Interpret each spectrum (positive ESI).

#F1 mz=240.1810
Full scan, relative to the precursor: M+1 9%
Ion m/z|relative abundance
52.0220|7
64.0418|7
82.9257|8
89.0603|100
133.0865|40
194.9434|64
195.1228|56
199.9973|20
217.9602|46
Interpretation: No confident match or formula. Retention 6.8 min. CE 30.

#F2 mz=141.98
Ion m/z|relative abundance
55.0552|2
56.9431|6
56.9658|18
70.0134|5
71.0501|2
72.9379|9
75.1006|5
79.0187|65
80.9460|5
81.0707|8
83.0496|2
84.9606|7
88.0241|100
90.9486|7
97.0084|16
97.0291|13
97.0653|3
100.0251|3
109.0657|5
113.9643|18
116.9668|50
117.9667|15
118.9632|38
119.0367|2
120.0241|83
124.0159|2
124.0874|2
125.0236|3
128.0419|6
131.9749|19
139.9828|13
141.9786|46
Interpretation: No annotation. The spectrum may be mixed. Retention 6.8 min. CE 30.

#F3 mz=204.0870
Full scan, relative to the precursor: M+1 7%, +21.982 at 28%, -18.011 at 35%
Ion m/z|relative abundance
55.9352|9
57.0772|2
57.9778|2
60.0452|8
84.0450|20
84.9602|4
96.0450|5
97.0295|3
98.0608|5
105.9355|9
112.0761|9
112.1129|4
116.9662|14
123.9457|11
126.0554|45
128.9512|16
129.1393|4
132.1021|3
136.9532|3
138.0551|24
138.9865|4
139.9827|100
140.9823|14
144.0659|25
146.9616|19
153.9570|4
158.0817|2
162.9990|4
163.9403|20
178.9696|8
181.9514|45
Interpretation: Small ions: 144.0659 C6H10NO3+, 84.0450 C4H6NO+, 60.0452 C2H6NO+. Often a marker: 84.0450 (glutamate or glutamine fragment); isomers are possible. Retention 6.8 min. CE 30.

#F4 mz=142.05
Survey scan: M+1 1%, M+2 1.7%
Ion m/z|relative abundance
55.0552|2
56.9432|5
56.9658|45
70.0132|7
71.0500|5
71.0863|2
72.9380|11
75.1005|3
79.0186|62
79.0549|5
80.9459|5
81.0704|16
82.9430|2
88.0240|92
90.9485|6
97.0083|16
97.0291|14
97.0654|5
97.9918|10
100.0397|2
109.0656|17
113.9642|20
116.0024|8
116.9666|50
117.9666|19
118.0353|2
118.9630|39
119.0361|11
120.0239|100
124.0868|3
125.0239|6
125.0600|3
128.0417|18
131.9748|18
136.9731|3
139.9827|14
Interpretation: Small ions: 97.0291 C5H5O2+, 79.0549 C6H7+, 79.0186 C5H3O+. Retention 6.7 min. CE 30.

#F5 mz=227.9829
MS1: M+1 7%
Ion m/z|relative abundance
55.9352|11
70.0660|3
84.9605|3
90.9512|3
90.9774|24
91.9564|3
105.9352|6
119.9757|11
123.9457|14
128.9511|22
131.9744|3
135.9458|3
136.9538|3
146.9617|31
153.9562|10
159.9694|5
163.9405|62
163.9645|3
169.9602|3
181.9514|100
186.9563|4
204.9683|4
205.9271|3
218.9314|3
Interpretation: Likely inorganic or metal-containing ion. Retention 6.6 min. CE 30.

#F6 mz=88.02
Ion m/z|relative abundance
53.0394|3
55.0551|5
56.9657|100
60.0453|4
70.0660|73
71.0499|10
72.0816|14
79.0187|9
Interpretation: No confident match or formula. Retention 6.6 min. CE 30.

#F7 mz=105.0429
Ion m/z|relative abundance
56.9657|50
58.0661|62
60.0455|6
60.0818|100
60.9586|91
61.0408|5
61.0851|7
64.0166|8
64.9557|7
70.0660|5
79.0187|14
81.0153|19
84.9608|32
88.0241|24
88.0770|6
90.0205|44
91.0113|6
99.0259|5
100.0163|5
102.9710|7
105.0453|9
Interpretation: Small ions: 60.0455 C2H6NO+. The spectrum may be mixed. Retention 6.6 min. CE 30.

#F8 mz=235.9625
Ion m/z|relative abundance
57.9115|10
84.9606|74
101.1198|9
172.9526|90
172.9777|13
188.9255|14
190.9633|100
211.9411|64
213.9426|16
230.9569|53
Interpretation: Likely inorganic or metal-containing ion. Retention 6.9 min. CE 30.

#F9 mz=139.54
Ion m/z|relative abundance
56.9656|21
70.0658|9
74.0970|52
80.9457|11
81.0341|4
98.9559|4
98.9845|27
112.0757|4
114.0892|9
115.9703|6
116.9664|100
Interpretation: No annotation. Retention 6.7 min. CE 30.

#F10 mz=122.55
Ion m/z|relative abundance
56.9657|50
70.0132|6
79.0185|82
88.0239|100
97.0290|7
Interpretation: Unknown. The spectrum may be mixed. Retention 6.6 min. CE 30.

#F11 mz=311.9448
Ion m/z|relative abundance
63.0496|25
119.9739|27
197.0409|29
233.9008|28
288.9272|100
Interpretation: Likely inorganic or metal-containing ion. Retention 6.6 min. CE 30.

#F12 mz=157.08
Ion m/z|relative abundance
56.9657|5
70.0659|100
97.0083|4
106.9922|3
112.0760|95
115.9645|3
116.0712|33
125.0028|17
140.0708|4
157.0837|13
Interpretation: Small ions: 70.0659 C4H8N+. Often a marker: 70.0659 (proline immonium); isomers are possible. Retention 6.7 min. CE 30.

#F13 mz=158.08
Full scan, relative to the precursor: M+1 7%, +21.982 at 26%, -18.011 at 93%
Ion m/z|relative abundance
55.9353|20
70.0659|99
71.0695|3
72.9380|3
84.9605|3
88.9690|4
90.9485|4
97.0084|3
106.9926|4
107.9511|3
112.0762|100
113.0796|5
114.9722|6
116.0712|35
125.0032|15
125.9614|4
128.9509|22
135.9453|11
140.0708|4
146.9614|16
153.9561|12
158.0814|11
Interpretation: Small ions: 116.0712 C5H10NO2+, 70.0659 C4H8N+. Often a marker: 70.0659 (proline immonium); isomers are possible. Retention 6.7 min. CE 30.

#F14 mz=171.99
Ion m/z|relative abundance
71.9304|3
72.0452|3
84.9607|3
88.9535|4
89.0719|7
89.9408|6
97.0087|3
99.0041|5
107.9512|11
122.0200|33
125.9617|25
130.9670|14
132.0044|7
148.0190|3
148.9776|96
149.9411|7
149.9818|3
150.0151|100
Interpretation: Likely iron adduct ion: FeC2H9N2O2Na+. Retention 6.8 min. CE 30.

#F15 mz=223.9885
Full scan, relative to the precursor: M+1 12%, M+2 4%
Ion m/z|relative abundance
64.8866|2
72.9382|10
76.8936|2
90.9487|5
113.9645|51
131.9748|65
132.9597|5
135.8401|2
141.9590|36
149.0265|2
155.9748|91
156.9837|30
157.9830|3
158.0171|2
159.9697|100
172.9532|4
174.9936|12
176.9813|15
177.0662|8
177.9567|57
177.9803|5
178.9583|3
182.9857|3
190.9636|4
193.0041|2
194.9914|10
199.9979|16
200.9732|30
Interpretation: Likely inorganic or metal-containing ion. Retention 6.9 min. CE 30.

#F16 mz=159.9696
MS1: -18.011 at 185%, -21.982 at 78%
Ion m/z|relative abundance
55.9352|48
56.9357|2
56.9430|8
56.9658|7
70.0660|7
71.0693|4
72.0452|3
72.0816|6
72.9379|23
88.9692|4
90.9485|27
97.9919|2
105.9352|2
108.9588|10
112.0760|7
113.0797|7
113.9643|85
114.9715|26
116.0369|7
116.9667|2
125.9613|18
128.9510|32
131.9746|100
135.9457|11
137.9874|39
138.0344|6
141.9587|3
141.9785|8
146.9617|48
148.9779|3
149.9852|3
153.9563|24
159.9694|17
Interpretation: Likely inorganic or metal-containing ion. Retention 6.8 min. CE 30.

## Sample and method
Species: Zea mays
Acquired on: Thermo Q Exactive Orbitrap
Sample: method: positive mode; treatment: control temperature (normal day / normal night); time: 16 days after pollination; material: Maize kernel; chromatography: Reversed phase; ACE Excel 2 C18-PFP (100 x 2.1mm, 2um)
Dataset: 2014 Biotron Experiment Metabolites
Accession: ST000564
